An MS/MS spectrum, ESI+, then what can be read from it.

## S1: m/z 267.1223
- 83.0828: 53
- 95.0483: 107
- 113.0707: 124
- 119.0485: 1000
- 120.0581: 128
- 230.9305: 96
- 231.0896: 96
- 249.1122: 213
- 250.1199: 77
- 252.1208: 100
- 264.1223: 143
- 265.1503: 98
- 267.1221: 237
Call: Ion C14H19O5+, likely [M+H]+ of C14H18O5; structure open. Likely class: Benzene and substituted derivatives. Retention time: 306 s.
Fragment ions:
95.0483 C6H7O+
119.0485 C8H7O+
120.0581 C8H8O+•
249.1122 C14H17O4+ (loss of H2O)
267.1221 precursor

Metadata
Species: Homo sapiens
Mass spectrometer: maXis
Preparation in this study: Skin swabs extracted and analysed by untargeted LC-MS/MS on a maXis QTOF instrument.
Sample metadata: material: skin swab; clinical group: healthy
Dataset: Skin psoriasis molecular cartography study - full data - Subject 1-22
